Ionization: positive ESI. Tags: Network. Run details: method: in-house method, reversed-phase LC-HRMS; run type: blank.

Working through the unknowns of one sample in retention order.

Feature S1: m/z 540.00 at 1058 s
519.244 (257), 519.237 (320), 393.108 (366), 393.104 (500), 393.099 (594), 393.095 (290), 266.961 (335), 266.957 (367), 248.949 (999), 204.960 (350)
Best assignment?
No formula scored well. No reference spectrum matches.

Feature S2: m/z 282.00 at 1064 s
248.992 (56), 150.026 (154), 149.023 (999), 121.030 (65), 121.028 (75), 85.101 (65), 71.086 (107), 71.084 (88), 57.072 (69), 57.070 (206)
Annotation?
Fragments with one fitting formula: 57.070 C4H9+. No formula scored well. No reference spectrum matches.

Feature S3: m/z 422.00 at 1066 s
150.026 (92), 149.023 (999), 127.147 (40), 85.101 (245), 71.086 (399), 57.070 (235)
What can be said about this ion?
Fragments with one fitting formula: 149.023 C8H5O3+, 85.101 C6H13+, 71.086 C5H11+, 57.070 C4H9+. No formula scored well. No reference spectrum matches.

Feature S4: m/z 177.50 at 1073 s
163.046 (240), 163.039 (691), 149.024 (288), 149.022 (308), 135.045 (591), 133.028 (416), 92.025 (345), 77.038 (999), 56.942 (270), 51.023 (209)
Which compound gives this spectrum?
No formula scored well. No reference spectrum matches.

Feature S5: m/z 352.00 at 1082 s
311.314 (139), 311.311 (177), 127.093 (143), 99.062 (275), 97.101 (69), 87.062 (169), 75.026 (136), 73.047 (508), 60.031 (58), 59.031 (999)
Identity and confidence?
Fragments with one fitting formula: 97.101 C7H13+. No formula scored well. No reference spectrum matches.

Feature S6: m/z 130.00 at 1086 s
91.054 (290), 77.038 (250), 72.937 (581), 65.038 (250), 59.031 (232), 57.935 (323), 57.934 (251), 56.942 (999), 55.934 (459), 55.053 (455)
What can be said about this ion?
No formula scored well. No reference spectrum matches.

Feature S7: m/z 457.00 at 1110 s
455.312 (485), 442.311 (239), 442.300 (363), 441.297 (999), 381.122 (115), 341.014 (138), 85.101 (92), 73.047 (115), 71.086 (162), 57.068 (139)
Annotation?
Fragments with one fitting formula: 85.101 C6H13+, 71.086 C5H11+. No formula scored well. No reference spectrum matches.

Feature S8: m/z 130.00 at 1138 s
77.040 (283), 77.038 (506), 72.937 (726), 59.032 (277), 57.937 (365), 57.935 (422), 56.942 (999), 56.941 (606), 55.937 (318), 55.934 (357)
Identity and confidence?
No formula scored well. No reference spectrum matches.

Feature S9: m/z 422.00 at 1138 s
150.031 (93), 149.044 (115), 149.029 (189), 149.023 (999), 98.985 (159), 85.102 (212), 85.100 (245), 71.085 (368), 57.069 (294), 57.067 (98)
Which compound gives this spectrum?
Fragments with one fitting formula: 149.044 C5H9O5+, 149.023 C8H5O3+, 57.069 C4H9+. No formula scored well. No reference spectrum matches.

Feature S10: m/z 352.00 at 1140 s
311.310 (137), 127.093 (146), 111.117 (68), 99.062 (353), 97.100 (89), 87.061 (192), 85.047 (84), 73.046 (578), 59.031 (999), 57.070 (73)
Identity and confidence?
Fragments with one fitting formula: 111.117 C8H15+, 57.070 C4H9+. No formula scored well. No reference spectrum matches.

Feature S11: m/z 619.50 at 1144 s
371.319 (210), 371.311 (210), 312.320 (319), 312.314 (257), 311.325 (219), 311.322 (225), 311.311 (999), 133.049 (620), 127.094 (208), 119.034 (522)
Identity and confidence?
Fragments with one fitting formula: 119.034 C4H7O4+. No formula scored well. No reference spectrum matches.

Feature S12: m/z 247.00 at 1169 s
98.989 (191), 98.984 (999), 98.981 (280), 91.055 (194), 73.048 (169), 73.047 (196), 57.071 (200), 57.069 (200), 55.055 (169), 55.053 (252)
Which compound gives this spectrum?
Fragments with one fitting formula: 91.055 C7H7+, 55.055 C4H7+. No formula scored well. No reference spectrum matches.

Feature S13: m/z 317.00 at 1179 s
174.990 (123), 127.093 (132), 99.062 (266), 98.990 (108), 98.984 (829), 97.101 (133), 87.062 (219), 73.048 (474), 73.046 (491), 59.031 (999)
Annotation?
Fragments with one fitting formula: 97.101 C7H13+. No formula scored well. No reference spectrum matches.

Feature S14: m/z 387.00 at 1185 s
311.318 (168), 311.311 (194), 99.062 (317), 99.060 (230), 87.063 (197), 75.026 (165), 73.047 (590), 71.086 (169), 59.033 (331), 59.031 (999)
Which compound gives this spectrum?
Fragments with one fitting formula: 71.086 C5H11+. No formula scored well. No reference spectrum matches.

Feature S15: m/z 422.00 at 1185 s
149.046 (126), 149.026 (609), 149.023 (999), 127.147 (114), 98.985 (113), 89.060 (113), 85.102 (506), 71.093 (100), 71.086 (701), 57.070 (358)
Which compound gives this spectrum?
Fragments with one fitting formula: 149.046 C6H5N4O+, 149.023 C8H5O3+, 89.060 C4H9O2+, 71.086 C5H11+, 57.070 C4H9+. No formula scored well. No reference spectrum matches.

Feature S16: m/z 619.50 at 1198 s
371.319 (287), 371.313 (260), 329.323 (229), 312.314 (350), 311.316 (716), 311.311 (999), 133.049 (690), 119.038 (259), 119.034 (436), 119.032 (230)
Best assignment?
Fragments with one fitting formula: 119.034 C4H7O4+. No formula scored well. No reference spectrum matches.

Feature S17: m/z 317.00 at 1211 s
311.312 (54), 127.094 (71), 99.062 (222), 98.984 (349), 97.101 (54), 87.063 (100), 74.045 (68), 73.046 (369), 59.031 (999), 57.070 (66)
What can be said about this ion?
Fragments with one fitting formula: 97.101 C7H13+, 57.070 C4H9+. No formula scored well. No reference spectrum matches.

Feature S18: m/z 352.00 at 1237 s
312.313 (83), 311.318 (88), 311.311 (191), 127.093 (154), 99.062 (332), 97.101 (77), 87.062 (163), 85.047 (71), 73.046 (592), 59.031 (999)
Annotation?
Fragments with one fitting formula: 97.101 C7H13+. No formula scored well. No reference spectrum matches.

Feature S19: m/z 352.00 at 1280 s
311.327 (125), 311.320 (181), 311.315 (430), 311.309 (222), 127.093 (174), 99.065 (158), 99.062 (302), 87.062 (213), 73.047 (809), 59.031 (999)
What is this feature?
No formula scored well. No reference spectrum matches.

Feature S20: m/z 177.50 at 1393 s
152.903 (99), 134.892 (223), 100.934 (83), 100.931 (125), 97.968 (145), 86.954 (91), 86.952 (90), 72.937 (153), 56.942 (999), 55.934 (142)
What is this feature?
Likely inorganic or metal-containing ion.

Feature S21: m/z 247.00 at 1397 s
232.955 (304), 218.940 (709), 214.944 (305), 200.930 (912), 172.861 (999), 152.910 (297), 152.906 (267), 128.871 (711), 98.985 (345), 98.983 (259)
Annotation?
Likely inorganic or metal-containing ion.

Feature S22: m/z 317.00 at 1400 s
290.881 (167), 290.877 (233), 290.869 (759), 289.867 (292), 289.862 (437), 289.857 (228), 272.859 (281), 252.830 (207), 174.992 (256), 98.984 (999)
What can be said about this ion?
Likely inorganic or metal-containing ion.

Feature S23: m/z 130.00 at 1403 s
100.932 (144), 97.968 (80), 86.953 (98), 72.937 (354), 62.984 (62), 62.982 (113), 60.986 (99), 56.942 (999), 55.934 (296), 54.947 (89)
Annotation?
Likely inorganic or metal-containing ion.

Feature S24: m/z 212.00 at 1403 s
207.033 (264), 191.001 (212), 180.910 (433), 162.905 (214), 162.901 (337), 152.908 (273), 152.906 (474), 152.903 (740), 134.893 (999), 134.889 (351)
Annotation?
Likely inorganic or metal-containing ion.

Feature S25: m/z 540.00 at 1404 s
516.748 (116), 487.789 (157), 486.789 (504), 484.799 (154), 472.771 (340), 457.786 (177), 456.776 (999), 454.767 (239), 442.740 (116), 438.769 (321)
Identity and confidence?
Likely inorganic or metal-containing ion.

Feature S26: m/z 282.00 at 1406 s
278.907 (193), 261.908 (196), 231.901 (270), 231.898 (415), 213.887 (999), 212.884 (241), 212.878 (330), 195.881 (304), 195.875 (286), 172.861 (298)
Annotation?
Likely inorganic or metal-containing ion.

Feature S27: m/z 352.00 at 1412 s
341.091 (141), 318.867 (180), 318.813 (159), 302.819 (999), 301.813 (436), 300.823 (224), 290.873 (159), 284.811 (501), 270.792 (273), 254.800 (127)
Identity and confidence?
Likely inorganic or metal-containing ion. A better scan would help confirm this.

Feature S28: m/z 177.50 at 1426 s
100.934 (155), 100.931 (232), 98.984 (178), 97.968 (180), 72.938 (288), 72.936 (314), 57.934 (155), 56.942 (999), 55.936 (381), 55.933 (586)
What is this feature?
Likely inorganic or metal-containing ion. A better scan would help confirm this.

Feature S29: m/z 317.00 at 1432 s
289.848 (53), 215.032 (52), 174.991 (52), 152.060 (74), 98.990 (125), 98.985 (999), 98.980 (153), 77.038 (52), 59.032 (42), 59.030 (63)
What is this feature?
Likely inorganic or metal-containing ion.

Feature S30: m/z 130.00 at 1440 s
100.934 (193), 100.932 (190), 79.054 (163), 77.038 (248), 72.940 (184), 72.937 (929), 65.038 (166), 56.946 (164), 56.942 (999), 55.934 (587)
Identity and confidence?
Likely inorganic or metal-containing ion.

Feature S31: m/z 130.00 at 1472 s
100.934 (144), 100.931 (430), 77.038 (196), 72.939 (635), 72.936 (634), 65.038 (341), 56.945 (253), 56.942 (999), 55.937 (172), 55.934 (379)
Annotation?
Likely inorganic or metal-containing ion.
